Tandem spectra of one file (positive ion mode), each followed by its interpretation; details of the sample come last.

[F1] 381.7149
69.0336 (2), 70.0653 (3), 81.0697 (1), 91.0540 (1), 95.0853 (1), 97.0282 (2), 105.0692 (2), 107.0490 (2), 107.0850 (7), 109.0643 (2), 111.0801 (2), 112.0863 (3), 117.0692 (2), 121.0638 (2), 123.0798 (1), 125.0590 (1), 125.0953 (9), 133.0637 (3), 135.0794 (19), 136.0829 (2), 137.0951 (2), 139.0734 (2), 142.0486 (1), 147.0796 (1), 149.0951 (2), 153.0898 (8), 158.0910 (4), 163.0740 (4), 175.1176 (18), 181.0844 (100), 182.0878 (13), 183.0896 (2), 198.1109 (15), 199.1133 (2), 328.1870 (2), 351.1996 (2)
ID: Low-mass fragments fit 125.0953 C8H13O+, 107.0850 C8H11+. No formula scored well. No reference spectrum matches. RT = 700 s

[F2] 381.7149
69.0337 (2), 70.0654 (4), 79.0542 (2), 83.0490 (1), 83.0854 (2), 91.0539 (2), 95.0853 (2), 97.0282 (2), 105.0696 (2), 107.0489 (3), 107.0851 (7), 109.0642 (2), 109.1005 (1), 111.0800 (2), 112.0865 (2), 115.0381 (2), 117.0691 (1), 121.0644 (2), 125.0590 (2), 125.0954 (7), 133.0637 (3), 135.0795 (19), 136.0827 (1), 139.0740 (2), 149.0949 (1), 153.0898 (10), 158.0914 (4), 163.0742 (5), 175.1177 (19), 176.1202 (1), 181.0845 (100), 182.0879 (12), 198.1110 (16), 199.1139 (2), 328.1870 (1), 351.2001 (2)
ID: Low-mass fragments fit 135.0795 C9H11O+, 125.0954 C8H13O+, 107.0851 C8H11+. No formula scored well. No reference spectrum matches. RT = 700 s

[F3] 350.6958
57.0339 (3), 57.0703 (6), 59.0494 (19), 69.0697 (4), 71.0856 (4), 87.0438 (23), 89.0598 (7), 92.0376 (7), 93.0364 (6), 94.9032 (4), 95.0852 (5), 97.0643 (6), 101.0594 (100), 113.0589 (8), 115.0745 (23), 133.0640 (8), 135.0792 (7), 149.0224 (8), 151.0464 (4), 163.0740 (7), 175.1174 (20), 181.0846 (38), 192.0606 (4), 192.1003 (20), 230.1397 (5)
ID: Low-mass fragments fit 115.0745 C6H11O2+, 113.0589 C6H9O2+, 101.0594 C5H9O2+, 97.0643 C6H9O+, 89.0598 C4H9O2+, 87.0438 C4H7O2+, 59.0494 C3H7O+. No formula scored well. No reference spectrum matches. RT = 700 s

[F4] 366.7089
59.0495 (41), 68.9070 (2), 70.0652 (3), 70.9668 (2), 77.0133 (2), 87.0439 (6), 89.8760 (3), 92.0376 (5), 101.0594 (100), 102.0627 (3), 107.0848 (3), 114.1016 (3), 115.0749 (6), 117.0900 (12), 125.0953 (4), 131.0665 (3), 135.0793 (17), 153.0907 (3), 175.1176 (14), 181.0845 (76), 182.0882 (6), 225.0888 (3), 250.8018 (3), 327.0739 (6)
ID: Low-mass fragments fit 115.0749 C6H11O2+, 101.0594 C5H9O2+, 87.0439 C4H7O2+, 59.0495 C3H7O+. No formula scored well. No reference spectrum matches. RT = 700 s

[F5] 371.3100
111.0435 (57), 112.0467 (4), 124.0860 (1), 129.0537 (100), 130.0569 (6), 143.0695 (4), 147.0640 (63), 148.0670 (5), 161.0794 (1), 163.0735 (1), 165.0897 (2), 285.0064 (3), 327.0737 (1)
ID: Low-mass fragments fit 129.0537 C6H9O3+, 111.0435 C6H7O2+. No formula scored well. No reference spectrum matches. RT = 702 s

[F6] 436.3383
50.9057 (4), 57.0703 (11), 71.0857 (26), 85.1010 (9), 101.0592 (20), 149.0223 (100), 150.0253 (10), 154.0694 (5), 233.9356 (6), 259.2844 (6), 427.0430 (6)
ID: [M+NH4]+ of C26H42O4; probably Diisononyl phthalate, CC(C)CCCCCCOC(=O)c1ccccc1C(=O)OCCCCCCC(C)C or a near isomer. Likely class: Benzene and substituted derivatives. RT = 704 s.
Ranked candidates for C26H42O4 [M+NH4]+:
Diisononyl phthalate, CC(C)CCCCCCOC(=O)c1ccccc1C(=O)OCCCCCCC(C)C, p=0.39
Bis(3,5,5-trimethylhexyl) phthalate, CC(CCOC(=O)c1ccccc1C(=O)OCCC(C)CC(C)(C)C)CC(C)(C)C, p=0.06
Dinonyl phthalate, CCCCCCCCCOC(=O)c1ccccc1C(=O)OCCCCCCCCC, p=0.04
other, p=0.51
Assigned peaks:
57.0703: C4H9+
71.0857: C5H11+
85.1010: C6H13+
101.0592: C5H9O2+
149.0223: C8H5O3+

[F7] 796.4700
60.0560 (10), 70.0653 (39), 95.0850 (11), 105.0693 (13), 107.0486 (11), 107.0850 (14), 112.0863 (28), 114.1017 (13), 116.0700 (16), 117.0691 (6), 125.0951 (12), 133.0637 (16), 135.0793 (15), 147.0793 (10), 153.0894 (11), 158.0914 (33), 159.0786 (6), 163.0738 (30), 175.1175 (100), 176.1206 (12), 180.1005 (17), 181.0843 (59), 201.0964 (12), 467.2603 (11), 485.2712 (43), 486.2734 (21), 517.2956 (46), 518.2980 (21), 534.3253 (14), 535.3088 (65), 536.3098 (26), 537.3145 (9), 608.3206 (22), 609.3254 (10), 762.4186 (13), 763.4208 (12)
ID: Low-mass fragments fit 158.0914 C6H12N3O2+, 117.0691 C9H9+, 116.0700 C5H10NO2+, 114.1017 C5H12N3+, 112.0863 C5H10N3+, 107.0850 C8H11+, 107.0486 C7H7O+, 105.0693 C8H9+, 95.0850 C7H11+, 70.0653 C4H8N+. No formula scored well. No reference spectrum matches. RT = 706 s

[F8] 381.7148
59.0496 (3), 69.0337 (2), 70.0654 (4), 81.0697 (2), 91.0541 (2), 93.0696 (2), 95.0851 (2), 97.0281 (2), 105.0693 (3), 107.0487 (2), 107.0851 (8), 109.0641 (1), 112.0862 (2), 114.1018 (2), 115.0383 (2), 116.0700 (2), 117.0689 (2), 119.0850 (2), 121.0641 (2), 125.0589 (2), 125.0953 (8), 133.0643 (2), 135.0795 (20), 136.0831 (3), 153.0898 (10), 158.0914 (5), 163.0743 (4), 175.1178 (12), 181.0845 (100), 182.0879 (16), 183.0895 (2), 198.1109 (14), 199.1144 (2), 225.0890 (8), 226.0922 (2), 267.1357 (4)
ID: Low-mass fragments fit 158.0914 C6H12N3O2+, 135.0795 C9H11O+, 125.0953 C8H13O+, 107.0851 C8H11+. No formula scored well. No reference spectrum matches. RT = 707 s

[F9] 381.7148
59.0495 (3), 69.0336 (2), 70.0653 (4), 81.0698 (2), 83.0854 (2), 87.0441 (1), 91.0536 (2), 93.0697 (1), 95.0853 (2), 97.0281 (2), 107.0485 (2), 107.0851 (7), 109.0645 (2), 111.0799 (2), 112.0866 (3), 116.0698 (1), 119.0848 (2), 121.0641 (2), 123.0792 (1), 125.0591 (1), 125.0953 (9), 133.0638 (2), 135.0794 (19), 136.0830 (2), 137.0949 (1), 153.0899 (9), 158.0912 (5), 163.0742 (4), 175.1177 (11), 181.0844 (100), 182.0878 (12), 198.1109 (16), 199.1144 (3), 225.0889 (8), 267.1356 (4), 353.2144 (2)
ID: Low-mass fragments fit 125.0953 C8H13O+, 107.0851 C8H11+. No formula scored well. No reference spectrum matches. RT = 708 s

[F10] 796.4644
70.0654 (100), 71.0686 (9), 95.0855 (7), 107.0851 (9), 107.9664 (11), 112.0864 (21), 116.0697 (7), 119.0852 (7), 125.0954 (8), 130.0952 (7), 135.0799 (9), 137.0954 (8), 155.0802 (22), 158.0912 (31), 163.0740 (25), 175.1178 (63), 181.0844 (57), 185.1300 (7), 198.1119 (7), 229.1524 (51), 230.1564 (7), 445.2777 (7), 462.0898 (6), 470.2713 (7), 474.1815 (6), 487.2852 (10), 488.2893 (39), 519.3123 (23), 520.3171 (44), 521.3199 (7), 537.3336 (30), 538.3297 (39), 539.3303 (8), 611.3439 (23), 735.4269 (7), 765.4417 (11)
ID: C39H66N5O12+; most likely C39H65N5O12 as [M+H]+. No structure assigned. Likely class: Carboxylic acids and derivatives. A better scan would help confirm this. RT = 711 s.
Ranked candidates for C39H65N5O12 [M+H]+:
dihydroonnamide A, C=C1CC(OC)(C(O)C(=O)NC2OCOC3C2OC(CC(O)CCCCCC=CC=CC(=O)NC(CCCNC(=N)N)C(=O)O)C(C)(C)C3OC)OC(C)C1C, p=0.44
other, p=0.56
Assigned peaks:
70.0654: C4H8N+
95.0855: C7H11+
107.0851: C8H11+
112.0864: C5H10N3+
116.0697: C5H10NO2+
119.0852: C9H11+
125.0954: C8H13O+
135.0799: C9H11O+
137.0954: C9H13O+
155.0802: C7H11N2O2+
158.0912: C6H12N3O2+
163.0740: C10H11O2+
175.1178: C6H15N4O2+
181.0844: C10H13O3+
198.1119: C10H16NO3+
474.1815: C18H28N5O10+
487.2852: C20H43N2O11+
488.2893: C18H42N5O10+
520.3171: C19H46N5O11+
538.3297: C24H48N3O10+

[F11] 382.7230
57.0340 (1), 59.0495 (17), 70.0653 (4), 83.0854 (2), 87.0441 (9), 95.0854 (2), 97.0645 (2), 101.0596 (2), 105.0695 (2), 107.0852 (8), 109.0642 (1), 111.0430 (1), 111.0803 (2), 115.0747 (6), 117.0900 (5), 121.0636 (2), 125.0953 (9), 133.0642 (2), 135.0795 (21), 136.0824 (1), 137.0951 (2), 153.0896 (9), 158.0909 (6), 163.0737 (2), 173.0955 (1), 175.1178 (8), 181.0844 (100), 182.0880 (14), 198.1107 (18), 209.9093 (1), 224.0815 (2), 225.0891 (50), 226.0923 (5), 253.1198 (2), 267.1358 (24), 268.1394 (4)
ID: Low-mass fragments fit 135.0795 C9H11O+, 125.0953 C8H13O+, 115.0747 C6H11O2+, 107.0852 C8H11+, 87.0441 C4H7O2+, 59.0495 C3H7O+. No formula scored well. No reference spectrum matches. RT = 712 s

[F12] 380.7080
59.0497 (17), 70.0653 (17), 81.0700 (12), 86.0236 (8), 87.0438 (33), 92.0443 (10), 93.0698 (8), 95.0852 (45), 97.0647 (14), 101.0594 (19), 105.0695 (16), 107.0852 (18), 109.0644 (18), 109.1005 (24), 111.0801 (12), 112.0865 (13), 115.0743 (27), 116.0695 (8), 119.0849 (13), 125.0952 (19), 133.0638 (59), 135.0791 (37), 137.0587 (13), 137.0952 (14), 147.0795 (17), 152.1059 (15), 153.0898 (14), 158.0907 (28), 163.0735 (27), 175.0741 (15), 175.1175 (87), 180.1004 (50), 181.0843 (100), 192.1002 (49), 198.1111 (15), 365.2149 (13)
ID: Low-mass fragments fit 152.1059 C9H14NO+, 137.0952 C9H13O+, 125.0952 C8H13O+, 119.0849 C9H11+, 116.0695 C5H10NO2+, 112.0865 C5H10N3+, 111.0801 C7H11O+, 109.1005 C8H13+, 109.0644 C7H9O+, 107.0852 C8H11+, 105.0695 C8H9+, 101.0594 C5H9O2+, 97.0647 C6H9O+, 95.0852 C7H11+, 93.0698 C7H9+, 87.0438 C4H7O2+, 86.0236 C3H4NO2+, 81.0700 C6H9+, 70.0653 C4H8N+. No formula scored well. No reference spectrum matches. RT = 714 s

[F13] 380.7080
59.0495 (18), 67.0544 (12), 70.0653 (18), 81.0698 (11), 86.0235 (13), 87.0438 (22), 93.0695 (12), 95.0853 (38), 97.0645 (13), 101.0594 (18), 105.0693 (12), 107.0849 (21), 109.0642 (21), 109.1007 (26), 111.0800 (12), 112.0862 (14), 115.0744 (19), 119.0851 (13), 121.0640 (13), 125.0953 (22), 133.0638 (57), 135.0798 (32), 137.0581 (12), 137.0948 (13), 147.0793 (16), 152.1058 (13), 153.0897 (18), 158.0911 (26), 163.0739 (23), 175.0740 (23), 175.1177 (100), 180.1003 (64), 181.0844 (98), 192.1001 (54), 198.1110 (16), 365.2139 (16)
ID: Low-mass fragments fit 158.0911 C6H12N3O2+, 135.0798 C9H11O+, 125.0953 C8H13O+, 121.0640 C8H9O+, 119.0851 C9H11+, 115.0744 C6H11O2+, 112.0862 C5H10N3+, 111.0800 C7H11O+, 109.1007 C8H13+, 109.0642 C7H9O+, 107.0849 C8H11+, 105.0693 C8H9+, 101.0594 C5H9O2+, 97.0645 C6H9O+, 95.0853 C7H11+, 93.0695 C7H9+, 87.0438 C4H7O2+, 86.0235 C3H4NO2+, 81.0698 C6H9+, 70.0653 C4H8N+, 67.0544 C5H7+. No formula scored well. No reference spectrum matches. RT = 714 s

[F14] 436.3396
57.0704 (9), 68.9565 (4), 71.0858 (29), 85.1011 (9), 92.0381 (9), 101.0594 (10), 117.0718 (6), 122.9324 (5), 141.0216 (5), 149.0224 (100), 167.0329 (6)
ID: [M+NH4]+ of C26H42O4; probably Diisononyl phthalate, CC(C)CCCCCCOC(=O)c1ccccc1C(=O)OCCCCCCC(C)C or a near isomer. Likely class: Benzene and substituted derivatives. RT = 716 s.
Ranked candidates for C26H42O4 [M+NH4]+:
Diisononyl phthalate, CC(C)CCCCCCOC(=O)c1ccccc1C(=O)OCCCCCCC(C)C, p=0.39
Bis(3,5,5-trimethylhexyl) phthalate, CC(CCOC(=O)c1ccccc1C(=O)OCCC(C)CC(C)(C)C)CC(C)(C)C, p=0.06
Dinonyl phthalate, CCCCCCCCCOC(=O)c1ccccc1C(=O)OCCCCCCCCC, p=0.04
other, p=0.51
Assigned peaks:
57.0704: C4H9+
71.0858: C5H11+
85.1011: C6H13+
101.0594: C5H9O2+
149.0224: C8H5O3+
167.0329: C8H7O4+

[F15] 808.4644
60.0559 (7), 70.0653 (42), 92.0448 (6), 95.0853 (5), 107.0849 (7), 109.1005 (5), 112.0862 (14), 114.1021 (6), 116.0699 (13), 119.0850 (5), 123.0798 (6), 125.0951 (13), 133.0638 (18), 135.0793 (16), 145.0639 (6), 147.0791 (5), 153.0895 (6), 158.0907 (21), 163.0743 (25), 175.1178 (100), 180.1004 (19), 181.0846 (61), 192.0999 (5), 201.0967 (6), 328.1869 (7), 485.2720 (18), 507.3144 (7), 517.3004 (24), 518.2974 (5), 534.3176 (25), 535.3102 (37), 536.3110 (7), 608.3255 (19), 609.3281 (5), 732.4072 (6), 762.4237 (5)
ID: Low-mass fragments fit 125.0951 C8H13O+, 123.0798 C8H11O+, 119.0850 C9H11+, 116.0699 C5H10NO2+, 114.1021 C5H12N3+, 112.0862 C5H10N3+, 109.1005 C8H13+, 107.0849 C8H11+, 70.0653 C4H8N+. No formula scored well. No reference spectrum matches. RT = 718 s

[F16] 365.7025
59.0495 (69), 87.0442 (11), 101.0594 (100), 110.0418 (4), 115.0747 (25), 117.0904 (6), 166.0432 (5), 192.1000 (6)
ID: Low-mass fragments fit 117.0904 C6H13O2+, 115.0747 C6H11O2+, 101.0594 C5H9O2+, 87.0442 C4H7O2+. No formula scored well. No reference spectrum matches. RT = 718 s

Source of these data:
Organism: Theonella swinhoei
Instrument: Q Exactive
Material: whole sponge extract
Strain: yellow chemotype
Data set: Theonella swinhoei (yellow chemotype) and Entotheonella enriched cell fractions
